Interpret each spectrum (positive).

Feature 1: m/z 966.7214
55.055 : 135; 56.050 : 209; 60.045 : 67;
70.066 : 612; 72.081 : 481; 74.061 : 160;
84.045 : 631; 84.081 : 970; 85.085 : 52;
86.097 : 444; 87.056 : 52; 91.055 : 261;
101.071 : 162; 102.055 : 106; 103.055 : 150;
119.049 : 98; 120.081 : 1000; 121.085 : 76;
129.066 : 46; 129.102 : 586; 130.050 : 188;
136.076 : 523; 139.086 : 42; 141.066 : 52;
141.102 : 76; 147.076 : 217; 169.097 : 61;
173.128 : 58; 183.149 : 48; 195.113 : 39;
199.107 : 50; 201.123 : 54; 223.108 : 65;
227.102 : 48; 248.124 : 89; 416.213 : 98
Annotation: Small ions: 147.076 C5H11N2O3+, 141.102 C7H13N2O+, 136.076 C8H10NO+, 130.050 C5H8NO3+, 129.102 C6H13N2O+, 120.081 C8H10N+, 103.055 C8H7+, 102.055 C4H8NO2+, 101.071 C4H9N2O+, 91.055 C7H7+, 87.056 C3H7N2O+, 86.097 C5H12N+, 84.081 C5H10N+, 84.045 C4H6NO+, 74.061 C3H8NO+, 72.081 C4H10N+, 70.066 C4H8N+. Often a marker: 136.076 (tyrosine immonium), 120.081 (phenylalanine immonium), 91.055 (benzyl or tropylium); isomers are possible. Retention 473 s.

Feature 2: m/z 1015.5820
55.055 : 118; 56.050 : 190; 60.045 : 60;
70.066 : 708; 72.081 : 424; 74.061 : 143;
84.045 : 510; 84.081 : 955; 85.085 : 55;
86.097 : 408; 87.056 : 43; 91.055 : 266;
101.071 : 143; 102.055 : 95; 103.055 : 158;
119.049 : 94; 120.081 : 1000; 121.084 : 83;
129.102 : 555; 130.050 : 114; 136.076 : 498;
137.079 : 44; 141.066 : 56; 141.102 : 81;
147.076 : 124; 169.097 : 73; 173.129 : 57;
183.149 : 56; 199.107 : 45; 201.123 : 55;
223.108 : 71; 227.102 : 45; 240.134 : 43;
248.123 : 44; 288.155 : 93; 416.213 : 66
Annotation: Small ions: 173.129 C8H17N2O2+, 147.076 C5H11N2O3+, 136.076 C8H10NO+, 130.050 C5H8NO3+, 129.102 C6H13N2O+, 120.081 C8H10N+, 103.055 C8H7+, 102.055 C4H8NO2+, 101.071 C4H9N2O+, 91.055 C7H7+, 86.097 C5H12N+, 84.081 C5H10N+, 84.045 C4H6NO+, 74.061 C3H8NO+, 72.081 C4H10N+, 70.066 C4H8N+. Often a marker: 136.076 (tyrosine immonium), 120.081 (phenylalanine immonium), 91.055 (benzyl or tropylium); isomers are possible. Retention 474 s.

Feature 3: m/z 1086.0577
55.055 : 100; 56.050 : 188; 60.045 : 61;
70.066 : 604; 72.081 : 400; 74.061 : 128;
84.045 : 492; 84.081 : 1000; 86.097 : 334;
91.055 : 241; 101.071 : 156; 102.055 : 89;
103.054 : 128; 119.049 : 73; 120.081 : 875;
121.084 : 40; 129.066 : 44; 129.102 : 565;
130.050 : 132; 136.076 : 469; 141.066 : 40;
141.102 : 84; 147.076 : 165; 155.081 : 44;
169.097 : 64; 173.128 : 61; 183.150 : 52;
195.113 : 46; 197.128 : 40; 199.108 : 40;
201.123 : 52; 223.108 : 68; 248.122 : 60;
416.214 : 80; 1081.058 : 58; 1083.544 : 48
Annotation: Small ions: 141.102 C7H13N2O+, 129.102 C6H13N2O+, 120.081 C8H10N+, 103.054 C8H7+, 102.055 C4H8NO2+, 101.071 C4H9N2O+, 91.055 C7H7+, 86.097 C5H12N+, 84.081 C5H10N+, 84.045 C4H6NO+, 74.061 C3H8NO+, 72.081 C4H10N+, 70.066 C4H8N+. Often a marker: 120.081 (phenylalanine immonium), 91.055 (benzyl or tropylium), 86.097 (leucine or isoleucine immonium); isomers are possible. Retention 475 s.

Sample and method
Species: Homo sapiens
Study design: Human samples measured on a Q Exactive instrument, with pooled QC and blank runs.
Method: Q Exactive
Project: data grenoble-08-06-2020-blabla
MassIVE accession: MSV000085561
